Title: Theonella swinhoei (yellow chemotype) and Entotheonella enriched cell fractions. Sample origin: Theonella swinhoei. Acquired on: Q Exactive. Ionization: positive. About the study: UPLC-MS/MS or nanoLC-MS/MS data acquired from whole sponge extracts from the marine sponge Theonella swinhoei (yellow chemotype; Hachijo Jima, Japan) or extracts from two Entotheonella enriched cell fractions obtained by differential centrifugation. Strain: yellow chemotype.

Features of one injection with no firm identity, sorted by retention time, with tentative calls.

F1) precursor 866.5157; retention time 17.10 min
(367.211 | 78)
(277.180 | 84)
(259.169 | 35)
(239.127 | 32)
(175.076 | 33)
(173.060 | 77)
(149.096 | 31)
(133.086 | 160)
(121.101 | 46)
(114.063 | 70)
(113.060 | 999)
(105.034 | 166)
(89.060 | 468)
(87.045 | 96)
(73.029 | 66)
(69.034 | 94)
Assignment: Small ions: 89.060 C4H9O2+, 87.045 C4H7O2+, 73.029 C3H5O2+. Often a marker: 89.060 (polyethylene glycol unit); isomers are possible.

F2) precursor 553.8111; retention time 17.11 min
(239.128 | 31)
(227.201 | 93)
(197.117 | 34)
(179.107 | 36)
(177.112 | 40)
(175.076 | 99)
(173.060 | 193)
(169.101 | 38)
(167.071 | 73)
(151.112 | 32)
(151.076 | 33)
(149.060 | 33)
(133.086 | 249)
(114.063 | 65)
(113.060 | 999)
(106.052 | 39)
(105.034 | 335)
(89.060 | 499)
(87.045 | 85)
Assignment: Small ions: 89.060 C4H9O2+, 87.045 C4H7O2+. Often a marker: 89.060 (polyethylene glycol unit); isomers are possible.

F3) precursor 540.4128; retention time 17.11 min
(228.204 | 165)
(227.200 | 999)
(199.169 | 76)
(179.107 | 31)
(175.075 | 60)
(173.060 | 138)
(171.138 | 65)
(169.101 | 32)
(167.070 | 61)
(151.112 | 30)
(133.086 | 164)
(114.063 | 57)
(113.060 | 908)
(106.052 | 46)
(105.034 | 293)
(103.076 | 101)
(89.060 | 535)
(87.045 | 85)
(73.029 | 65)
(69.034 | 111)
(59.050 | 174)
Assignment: Tentatively CCCCCCCCCCCC(=O)OCCOCCOCCOCCOCCOCCOCCOC or a related isomer (C27H54O9, [M+NH4]+).
Peak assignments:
- 59.050 C3H7O+
- 69.034 C4H5O+
- 73.029 C3H5O2+
- 87.045 C4H7O2+
- 89.060 C4H9O2+
- 103.076 C5H11O2+
- 105.034 C7H5O+
- 113.060 C6H9O2+
- 167.070 C9H11O3+
- 171.138 C10H19O2+
- 175.075 C11H11O2+
- 199.169 C12H23O2+
- 227.200 C14H27O2+
Structure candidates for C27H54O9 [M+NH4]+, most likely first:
- CCCCCCCCCCCC(=O)OCCOCCOCCOCCOCCOCCOCCOC 48%
- none of these 52%

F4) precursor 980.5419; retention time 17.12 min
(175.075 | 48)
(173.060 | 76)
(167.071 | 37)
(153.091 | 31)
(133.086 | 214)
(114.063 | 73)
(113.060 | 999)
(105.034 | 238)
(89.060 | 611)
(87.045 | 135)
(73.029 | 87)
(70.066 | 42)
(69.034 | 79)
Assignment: Small ions: 89.060 C4H9O2+, 87.045 C4H7O2+, 73.029 C3H5O2+. Often a marker: 89.060 (polyethylene glycol unit); isomers are possible.

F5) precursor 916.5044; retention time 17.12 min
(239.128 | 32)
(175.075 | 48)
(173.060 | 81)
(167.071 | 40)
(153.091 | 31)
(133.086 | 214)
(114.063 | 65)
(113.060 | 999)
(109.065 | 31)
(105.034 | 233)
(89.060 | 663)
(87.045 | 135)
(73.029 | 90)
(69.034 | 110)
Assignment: Small ions: 89.060 C4H9O2+, 87.045 C4H7O2+, 73.029 C3H5O2+. Often a marker: 89.060 (polyethylene glycol unit); isomers are possible.

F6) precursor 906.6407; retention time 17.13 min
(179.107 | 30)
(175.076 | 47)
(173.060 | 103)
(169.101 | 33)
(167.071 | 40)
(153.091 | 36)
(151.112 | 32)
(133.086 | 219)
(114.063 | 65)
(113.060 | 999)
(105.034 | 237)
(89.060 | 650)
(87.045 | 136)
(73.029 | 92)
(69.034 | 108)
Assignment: Small ions: 89.060 C4H9O2+, 87.045 C4H7O2+, 73.029 C3H5O2+. Often a marker: 89.060 (polyethylene glycol unit); isomers are possible.

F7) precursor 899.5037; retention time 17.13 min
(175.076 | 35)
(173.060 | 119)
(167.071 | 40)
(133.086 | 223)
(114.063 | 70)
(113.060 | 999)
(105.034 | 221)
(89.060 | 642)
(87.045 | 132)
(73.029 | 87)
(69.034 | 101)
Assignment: Small ions: 89.060 C4H9O2+, 87.045 C4H7O2+, 73.029 C3H5O2+. Often a marker: 89.060 (polyethylene glycol unit); isomers are possible.

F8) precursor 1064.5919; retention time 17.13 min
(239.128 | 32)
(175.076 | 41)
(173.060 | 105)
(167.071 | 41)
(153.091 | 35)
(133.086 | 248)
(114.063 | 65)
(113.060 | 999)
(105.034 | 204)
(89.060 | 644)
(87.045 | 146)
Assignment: Small ions: 89.060 C4H9O2+, 87.045 C4H7O2+. Often a marker: 89.060 (polyethylene glycol unit); isomers are possible.

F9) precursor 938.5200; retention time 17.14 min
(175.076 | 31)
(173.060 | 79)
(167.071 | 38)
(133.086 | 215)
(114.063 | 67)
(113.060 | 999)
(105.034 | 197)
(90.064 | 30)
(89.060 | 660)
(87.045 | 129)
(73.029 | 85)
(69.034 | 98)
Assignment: Best ion formula, uncertain: C48H76NO17+.
Peak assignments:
- 69.034 C4H5O+
- 73.029 C3H5O2+
- 87.045 C4H7O2+
- 89.060 C4H9O2+
- 105.034 C7H5O+
- 113.060 C6H9O2+

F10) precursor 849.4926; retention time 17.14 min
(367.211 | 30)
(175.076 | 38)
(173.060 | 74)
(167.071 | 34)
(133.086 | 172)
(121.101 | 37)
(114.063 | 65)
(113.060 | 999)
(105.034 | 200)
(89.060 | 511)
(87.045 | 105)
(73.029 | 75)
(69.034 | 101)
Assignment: Small ions: 89.060 C4H9O2+, 87.045 C4H7O2+, 73.029 C3H5O2+. Often a marker: 89.060 (polyethylene glycol unit); isomers are possible.

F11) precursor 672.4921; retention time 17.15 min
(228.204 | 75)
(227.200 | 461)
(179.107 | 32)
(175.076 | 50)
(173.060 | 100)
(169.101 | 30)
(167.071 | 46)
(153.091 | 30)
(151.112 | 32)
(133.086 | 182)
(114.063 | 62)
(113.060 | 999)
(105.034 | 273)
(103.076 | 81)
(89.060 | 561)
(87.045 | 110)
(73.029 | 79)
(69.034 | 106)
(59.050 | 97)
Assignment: Tentatively CCCCCCCCCCCC(=O)OCCOCCOCCOCCOCCOCCOCCOCCOCCOCCOC or a related isomer (C33H66O12, [M+NH4]+).
Peak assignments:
- 59.050 C3H7O+
- 69.034 C4H5O+
- 73.029 C3H5O2+
- 87.045 C4H7O2+
- 89.060 C4H9O2+
- 103.076 C5H11O2+
- 105.034 C7H5O+
- 113.060 C6H9O2+
- 167.071 C9H11O3+
- 175.076 C11H11O2+
- 227.200 C14H27O2+
Structure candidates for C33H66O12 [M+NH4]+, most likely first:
- CCCCCCCCCCCC(=O)OCCOCCOCCOCCOCCOCCOCCOCCOCCOCCOC 59%
- none of these 41%

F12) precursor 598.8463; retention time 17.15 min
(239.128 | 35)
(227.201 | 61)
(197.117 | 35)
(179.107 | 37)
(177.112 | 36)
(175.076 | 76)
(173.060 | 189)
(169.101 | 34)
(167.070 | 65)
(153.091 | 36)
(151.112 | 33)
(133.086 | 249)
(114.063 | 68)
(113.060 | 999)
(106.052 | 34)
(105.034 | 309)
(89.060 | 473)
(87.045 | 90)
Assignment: Small ions: 89.060 C4H9O2+, 87.045 C4H7O2+. Often a marker: 89.060 (polyethylene glycol unit); isomers are possible.

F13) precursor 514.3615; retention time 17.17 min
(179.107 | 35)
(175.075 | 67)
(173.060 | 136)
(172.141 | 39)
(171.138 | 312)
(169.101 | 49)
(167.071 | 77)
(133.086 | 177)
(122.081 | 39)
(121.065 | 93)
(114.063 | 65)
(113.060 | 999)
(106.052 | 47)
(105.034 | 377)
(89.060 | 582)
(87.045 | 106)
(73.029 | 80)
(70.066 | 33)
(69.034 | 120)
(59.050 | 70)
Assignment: Best ion formula, uncertain: C24H52NO10+.
Peak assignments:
- 59.050 C3H7O+
- 69.034 C4H5O+
- 73.029 C3H5O2+
- 87.045 C4H7O2+
- 89.060 C4H9O2+
- 105.034 C7H5O+
- 113.060 C6H9O2+
- 121.065 C8H9O+
- 167.071 C9H11O3+
- 169.101 C13H13+
- 171.138 C10H19O2+
- 175.075 C11H11O2+
Structure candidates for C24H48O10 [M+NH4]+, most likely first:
- CCCCC(CC)C(=O)OCCOCCOCCOCCOCCOCCOCCOCCO 10%
- CCCCCCCC(=O)OCCOCCOCCOCCOCCOCCOCCOCCO 8%
- none of these 82%

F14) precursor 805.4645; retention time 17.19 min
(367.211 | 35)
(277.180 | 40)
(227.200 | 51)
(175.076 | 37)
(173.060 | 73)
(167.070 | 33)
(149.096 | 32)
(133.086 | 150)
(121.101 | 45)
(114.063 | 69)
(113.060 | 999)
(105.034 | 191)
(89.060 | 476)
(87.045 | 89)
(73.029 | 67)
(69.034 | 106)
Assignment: Small ions: 89.060 C4H9O2+, 87.045 C4H7O2+, 73.029 C3H5O2+. Often a marker: 89.060 (polyethylene glycol unit); isomers are possible.

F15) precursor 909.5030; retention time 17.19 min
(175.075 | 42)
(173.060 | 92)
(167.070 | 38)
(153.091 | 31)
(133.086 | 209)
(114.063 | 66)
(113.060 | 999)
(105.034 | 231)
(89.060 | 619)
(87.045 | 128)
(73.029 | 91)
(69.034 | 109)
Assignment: Small ions: 89.060 C4H9O2+, 87.045 C4H7O2+, 73.029 C3H5O2+. Often a marker: 89.060 (polyethylene glycol unit); isomers are possible.

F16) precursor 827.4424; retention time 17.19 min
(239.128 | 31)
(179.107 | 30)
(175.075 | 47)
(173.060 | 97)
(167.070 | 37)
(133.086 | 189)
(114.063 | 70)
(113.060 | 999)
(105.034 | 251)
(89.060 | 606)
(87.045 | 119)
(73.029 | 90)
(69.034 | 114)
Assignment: Small ions: 89.060 C4H9O2+, 87.045 C4H7O2+, 73.029 C3H5O2+. Often a marker: 89.060 (polyethylene glycol unit); isomers are possible.

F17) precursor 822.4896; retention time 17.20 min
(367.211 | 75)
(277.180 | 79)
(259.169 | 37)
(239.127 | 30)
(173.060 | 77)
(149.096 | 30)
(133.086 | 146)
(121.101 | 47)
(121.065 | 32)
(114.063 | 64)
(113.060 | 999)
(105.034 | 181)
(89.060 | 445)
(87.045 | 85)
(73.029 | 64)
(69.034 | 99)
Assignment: Small ions: 89.060 C4H9O2+, 87.045 C4H7O2+, 73.029 C3H5O2+. Often a marker: 89.060 (polyethylene glycol unit); isomers are possible.

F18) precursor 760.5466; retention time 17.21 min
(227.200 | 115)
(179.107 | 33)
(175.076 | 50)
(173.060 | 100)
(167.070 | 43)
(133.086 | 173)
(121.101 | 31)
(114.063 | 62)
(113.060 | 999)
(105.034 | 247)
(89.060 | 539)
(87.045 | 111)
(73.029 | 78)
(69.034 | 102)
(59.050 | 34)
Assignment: Ion C37H78NO14+, likely [M+NH4]+ of C37H74O14; structure open.
Peak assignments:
- 69.034 C4H5O+
- 73.029 C3H5O2+
- 87.045 C4H7O2+
- 89.060 C4H9O2+
- 105.034 C7H5O+
- 113.060 C6H9O2+
- 167.070 C9H11O3+
- 175.076 C11H11O2+
- 227.200 C14H27O2+
Structure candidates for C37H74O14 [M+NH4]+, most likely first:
- CCCCCCCCCCCC(=O)OCCOCCOCCOCCOCCOCCOCCOCCOCCOCCOCCOCCOC 47%
- none of these 53%

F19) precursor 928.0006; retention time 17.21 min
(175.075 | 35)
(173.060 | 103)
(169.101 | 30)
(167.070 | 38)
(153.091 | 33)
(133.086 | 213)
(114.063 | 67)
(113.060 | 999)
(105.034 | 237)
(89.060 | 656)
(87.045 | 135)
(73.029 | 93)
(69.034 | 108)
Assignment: Small ions: 89.060 C4H9O2+, 87.045 C4H7O2+, 73.029 C3H5O2+. Often a marker: 89.060 (polyethylene glycol unit); isomers are possible.
